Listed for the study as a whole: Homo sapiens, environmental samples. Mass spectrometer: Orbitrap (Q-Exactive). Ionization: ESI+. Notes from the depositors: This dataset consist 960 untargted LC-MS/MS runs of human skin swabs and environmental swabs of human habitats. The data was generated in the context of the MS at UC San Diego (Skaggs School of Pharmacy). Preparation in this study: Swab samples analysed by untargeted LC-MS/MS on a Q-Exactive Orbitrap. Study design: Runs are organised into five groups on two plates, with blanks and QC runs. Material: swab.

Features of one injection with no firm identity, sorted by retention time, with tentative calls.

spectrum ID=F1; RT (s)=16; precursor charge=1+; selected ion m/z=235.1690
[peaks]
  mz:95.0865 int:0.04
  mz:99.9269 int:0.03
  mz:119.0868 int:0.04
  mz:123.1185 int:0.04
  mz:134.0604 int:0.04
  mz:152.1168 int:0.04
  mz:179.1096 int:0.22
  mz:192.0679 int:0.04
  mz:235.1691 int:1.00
Ion formula C15H23O2+; adduct and structure open. A better scan would help confirm this.

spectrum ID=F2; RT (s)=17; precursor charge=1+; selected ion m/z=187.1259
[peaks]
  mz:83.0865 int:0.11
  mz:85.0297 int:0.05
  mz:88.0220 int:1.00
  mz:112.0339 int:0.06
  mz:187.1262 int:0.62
C9H19N2S+; most likely C9H18N2S as [M+H]+. No structure assigned. (p = 0.88).
Fragment ions: 83.0865: C6H11+ | 88.0220: C3H6NS+ (loss of C6H13N) | 187.1262: precursor

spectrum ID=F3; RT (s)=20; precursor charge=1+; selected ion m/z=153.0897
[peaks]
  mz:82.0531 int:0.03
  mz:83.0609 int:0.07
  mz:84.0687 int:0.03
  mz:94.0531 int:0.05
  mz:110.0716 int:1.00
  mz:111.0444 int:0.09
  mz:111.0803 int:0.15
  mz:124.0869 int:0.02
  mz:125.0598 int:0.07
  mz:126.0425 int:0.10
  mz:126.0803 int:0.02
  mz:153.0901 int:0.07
C9H13O2+; most likely C9H12O2 as [M+H]+. No structure assigned.

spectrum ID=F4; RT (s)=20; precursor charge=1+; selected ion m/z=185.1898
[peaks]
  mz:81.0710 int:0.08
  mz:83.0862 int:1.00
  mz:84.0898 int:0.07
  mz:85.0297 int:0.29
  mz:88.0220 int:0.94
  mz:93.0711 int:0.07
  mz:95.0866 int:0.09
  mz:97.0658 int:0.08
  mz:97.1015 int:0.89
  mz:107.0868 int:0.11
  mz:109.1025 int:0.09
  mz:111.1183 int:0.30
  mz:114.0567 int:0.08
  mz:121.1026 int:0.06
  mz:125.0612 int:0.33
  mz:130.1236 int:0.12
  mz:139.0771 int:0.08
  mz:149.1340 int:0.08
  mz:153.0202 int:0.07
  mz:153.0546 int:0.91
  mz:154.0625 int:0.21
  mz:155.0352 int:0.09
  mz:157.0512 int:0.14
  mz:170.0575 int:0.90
C12H25O+; most likely C12H24O as [M+H]+. No structure assigned. Some main peaks are unassigned, so the spectrum may be mixed.

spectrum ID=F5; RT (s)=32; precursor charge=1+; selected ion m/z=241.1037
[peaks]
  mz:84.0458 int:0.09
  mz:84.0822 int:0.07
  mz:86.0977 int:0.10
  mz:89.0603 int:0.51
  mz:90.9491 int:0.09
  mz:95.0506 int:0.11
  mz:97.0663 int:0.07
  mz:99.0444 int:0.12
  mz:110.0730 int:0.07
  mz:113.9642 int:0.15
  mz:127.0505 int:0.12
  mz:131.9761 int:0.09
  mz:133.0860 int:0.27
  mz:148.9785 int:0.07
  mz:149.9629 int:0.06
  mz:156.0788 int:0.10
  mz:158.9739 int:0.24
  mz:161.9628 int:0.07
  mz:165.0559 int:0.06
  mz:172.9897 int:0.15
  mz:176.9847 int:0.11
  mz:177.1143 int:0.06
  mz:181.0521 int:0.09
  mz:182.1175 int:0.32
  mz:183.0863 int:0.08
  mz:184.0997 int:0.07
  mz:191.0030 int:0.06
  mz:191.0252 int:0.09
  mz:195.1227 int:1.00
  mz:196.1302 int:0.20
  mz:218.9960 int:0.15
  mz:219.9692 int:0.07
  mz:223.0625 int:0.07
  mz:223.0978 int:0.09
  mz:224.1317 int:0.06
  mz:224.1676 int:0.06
Fragments with one fitting formula: 99.0444 C5H7O2+, 89.0603 C4H9O2+.

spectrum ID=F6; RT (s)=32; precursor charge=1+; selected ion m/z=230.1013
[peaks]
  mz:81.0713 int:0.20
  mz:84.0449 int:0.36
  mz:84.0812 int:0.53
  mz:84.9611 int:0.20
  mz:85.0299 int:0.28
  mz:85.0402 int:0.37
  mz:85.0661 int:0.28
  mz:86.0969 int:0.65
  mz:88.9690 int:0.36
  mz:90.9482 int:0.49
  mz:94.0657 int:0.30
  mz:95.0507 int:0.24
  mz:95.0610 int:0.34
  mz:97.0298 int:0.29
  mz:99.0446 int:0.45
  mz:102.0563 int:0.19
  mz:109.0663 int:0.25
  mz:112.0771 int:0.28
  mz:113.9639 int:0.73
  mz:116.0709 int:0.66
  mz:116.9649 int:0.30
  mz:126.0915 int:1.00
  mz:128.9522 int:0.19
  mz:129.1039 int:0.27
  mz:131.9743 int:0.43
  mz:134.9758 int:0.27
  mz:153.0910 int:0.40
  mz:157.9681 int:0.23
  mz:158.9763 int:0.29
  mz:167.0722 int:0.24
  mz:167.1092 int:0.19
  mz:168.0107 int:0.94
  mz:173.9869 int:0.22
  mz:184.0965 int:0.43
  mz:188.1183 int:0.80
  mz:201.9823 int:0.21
Best ion formula, uncertain: C10H16NO5+. A better scan would help confirm this. Some main peaks are unassigned, so the spectrum may be mixed.

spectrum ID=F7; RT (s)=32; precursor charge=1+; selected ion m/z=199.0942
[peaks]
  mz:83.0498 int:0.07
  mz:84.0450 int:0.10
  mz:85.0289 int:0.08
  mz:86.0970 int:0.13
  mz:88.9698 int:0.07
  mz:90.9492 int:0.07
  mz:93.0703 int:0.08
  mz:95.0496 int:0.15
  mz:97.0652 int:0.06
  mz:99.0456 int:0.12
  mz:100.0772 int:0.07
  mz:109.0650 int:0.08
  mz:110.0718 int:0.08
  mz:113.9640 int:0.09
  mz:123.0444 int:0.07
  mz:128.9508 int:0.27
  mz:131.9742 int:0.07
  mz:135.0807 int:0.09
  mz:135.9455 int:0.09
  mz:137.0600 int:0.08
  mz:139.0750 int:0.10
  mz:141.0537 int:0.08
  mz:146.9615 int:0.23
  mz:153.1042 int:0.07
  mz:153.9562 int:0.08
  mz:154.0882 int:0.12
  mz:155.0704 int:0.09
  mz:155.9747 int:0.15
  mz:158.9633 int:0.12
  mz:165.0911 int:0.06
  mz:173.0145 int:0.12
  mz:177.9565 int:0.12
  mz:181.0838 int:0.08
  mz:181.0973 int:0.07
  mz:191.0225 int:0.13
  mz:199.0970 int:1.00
Neutral losses: H2O to 181.0838. Fragments with one fitting formula: 123.0444 C7H7O2+.

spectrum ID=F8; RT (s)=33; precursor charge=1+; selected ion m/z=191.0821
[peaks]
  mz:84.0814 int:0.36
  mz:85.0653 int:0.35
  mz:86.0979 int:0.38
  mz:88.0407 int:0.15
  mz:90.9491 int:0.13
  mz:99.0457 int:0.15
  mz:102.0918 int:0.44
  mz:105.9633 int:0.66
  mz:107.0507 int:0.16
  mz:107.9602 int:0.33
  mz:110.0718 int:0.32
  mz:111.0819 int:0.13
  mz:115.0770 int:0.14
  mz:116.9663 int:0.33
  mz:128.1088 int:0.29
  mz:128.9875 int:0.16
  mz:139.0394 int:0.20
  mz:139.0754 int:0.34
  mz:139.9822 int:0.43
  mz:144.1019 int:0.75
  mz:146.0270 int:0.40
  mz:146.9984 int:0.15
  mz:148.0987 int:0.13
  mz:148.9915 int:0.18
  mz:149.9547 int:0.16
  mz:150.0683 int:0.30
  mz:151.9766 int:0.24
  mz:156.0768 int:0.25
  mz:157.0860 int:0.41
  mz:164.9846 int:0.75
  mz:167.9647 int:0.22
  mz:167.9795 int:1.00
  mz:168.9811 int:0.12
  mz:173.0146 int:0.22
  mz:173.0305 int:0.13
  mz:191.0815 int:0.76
Fragments with one fitting formula: 85.0653 C5H9O+.

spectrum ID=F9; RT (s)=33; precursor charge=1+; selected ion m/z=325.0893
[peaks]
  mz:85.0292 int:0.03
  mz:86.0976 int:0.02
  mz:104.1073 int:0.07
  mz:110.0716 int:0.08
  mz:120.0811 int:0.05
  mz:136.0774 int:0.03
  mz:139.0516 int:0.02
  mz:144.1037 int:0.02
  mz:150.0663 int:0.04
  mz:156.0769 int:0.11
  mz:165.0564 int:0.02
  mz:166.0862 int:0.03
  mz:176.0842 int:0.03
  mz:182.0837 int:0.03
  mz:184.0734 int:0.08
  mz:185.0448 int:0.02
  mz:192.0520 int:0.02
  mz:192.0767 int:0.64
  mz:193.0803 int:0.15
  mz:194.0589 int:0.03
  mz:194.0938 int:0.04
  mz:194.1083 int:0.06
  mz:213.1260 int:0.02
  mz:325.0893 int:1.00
Best ion formula, uncertain: C13H18NaO8+. A better scan would help confirm this. (p = 0.83).
Fragment ions: 85.0292: C4H5O2+ | 184.0734: C9H12O4+• | 325.0893: precursor

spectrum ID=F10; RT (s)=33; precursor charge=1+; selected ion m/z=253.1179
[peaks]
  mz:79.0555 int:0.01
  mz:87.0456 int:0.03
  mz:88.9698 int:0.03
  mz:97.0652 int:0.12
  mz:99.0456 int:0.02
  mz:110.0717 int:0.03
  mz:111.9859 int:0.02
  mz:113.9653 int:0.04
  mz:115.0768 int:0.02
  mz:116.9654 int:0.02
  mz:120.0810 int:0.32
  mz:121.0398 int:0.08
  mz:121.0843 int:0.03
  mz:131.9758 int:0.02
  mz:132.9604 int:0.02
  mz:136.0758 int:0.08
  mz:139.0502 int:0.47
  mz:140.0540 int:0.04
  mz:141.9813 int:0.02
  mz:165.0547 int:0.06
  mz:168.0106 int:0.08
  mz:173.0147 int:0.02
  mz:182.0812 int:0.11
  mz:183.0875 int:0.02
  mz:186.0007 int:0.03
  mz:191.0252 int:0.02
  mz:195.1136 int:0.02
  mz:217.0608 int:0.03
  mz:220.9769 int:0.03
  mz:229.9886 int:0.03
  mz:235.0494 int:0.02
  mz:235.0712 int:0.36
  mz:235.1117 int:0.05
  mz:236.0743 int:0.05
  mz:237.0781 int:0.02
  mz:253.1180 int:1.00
C12H17N2O4+; most likely C12H16N2O4 as [M+H]+. No structure assigned. A better scan would help confirm this. (p = 0.90).
Fragment ions: 97.0652: C6H9O+ | 120.0810: C8H10N+ | 121.0398: C6H5N2O+ | 136.0758: C8H10NO+ | 139.0502: C6H7N2O2+ | 165.0547: C9H9O3+ (loss of C3H8N2O) | 182.0812: C9H12NO3+ (loss of C3H5NO) | 195.1136: C10H15N2O2+ (loss of C2H2O2) | 253.1180: precursor

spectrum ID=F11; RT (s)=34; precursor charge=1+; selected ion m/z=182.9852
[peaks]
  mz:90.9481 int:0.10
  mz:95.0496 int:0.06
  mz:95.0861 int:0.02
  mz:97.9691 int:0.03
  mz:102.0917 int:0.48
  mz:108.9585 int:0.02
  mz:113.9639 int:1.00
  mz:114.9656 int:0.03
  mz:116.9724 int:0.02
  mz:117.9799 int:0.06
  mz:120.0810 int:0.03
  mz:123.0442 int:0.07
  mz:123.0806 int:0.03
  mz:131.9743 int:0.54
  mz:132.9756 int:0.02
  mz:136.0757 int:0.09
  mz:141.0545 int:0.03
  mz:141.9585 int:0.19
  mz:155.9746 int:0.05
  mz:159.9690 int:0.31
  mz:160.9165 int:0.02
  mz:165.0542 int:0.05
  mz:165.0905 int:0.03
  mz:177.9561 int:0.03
Reads as iron adduct ion (FeC5H7N2O2+). (p = 0.70)

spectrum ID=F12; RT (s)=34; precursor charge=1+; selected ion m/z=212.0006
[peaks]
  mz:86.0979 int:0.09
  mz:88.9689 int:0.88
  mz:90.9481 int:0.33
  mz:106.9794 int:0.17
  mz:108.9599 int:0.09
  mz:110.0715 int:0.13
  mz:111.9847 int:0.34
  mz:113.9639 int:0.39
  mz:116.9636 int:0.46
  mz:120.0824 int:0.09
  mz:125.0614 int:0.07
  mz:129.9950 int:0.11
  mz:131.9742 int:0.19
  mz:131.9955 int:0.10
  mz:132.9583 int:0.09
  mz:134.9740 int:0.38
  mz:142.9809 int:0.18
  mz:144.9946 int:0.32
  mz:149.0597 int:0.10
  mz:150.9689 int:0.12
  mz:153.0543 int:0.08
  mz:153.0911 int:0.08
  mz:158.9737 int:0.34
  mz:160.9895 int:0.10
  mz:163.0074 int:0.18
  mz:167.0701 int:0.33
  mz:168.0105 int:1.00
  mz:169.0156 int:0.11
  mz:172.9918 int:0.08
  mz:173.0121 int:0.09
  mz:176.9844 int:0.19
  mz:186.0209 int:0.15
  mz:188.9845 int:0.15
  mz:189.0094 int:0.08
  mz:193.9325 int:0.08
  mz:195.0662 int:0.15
Reads as iron adduct ion (FeC7H10NO3+). (p = 0.93)

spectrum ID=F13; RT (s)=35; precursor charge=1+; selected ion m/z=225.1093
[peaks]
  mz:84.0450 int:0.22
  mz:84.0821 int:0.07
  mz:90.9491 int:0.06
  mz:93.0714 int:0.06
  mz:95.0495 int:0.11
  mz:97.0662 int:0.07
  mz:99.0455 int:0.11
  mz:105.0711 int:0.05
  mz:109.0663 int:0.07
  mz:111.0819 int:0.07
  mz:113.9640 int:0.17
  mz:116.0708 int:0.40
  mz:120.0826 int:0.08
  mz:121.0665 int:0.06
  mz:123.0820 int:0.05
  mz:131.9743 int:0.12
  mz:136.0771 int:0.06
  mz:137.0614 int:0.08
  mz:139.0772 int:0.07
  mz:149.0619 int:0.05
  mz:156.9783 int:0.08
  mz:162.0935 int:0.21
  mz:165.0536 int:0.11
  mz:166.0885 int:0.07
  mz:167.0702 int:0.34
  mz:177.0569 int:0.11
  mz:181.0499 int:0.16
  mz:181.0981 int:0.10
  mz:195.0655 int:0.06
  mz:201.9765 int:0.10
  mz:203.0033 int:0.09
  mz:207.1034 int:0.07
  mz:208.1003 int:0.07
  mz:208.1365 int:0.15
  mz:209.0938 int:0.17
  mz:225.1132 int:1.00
Fragments with one fitting formula: 116.0708 C5H10NO2+.

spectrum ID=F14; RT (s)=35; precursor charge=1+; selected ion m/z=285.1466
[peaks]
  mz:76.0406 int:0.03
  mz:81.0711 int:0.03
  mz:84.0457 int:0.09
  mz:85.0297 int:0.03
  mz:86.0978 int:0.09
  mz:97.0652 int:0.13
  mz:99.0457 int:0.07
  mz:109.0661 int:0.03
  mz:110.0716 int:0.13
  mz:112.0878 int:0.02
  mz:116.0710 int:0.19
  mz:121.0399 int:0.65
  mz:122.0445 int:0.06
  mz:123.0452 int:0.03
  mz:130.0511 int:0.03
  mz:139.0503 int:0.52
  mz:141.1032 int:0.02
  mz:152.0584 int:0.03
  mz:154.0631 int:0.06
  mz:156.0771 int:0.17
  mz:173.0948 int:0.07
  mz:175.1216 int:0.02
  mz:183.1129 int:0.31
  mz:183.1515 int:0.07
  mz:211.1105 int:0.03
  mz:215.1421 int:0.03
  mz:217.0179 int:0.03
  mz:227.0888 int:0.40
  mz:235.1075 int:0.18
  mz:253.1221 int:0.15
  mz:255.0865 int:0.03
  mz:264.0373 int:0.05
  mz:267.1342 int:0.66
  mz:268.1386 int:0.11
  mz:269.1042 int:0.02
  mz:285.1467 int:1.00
Fragments with one fitting formula: 139.0503 C6H7N2O2+, 116.0710 C5H10NO2+, 97.0652 C6H9O+.

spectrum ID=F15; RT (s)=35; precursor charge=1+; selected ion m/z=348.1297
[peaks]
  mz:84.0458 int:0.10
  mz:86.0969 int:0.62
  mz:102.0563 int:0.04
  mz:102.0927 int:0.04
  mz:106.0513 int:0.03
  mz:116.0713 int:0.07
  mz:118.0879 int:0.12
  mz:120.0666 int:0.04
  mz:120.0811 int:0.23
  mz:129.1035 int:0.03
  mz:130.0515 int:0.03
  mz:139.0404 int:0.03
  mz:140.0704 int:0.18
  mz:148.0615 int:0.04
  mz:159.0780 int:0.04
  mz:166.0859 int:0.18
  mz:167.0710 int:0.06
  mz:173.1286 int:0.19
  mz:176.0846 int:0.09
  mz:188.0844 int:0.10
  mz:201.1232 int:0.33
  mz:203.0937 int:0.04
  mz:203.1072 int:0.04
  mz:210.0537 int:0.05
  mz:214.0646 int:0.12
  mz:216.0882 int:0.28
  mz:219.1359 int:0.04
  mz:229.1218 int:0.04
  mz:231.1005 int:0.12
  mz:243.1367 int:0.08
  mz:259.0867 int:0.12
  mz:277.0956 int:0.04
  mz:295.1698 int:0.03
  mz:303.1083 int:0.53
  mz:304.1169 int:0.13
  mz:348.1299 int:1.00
Tentatively Kinetin Riboside, OCC1OC(n2cnc3c(NCc4ccco4)ncnc32)C(O)C1O (C15H17N5O5, [M+H]+). (p = 0.52).
Fragment ions: 86.0969: C5H12N+ | 116.0713: C5H10NO2+ | 120.0666: C4H10NO3+ | 120.0811: C8H10N+ | 140.0704: C7H10NO2+ | 166.0859: C9H12NO2+ | 167.0710: C9H11O3+ | 188.0844: C12H12O2+• | 203.0937: C10H11N4O+ | 216.0882: C10H10N5O+ | 243.1367: C14H17N3O+• | 259.0867: C15H9N5+• | 303.1083: C14H15N4O4+ (loss of CH3NO) | 304.1169: C14H16N4O4+• | 348.1299: precursor
Structure candidates for C15H17N5O5 [M+H]+, most likely first: 52% Kinetin Riboside, OCC1OC(n2cnc3c(NCc4ccco4)ncnc32)C(O)C1O | 48% none of these

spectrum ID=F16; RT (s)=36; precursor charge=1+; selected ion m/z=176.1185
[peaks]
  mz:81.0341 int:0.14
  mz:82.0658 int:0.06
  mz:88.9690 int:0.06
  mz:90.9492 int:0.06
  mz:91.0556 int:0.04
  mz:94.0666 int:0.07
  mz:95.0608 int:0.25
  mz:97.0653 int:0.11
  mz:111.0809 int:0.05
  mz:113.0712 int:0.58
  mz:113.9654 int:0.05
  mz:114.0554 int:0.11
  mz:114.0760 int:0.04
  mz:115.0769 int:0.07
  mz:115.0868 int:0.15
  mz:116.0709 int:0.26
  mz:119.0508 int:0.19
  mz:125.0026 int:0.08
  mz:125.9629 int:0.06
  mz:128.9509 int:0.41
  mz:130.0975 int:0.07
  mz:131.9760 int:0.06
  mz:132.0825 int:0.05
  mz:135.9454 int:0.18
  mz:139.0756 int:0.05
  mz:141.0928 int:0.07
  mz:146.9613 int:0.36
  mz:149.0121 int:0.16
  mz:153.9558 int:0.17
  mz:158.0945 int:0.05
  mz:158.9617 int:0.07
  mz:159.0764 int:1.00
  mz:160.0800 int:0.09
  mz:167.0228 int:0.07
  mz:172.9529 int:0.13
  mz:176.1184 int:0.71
Best ion formula, uncertain: C10H14N3+. A better scan would help confirm this. Some main peaks are unassigned, so the spectrum may be mixed.
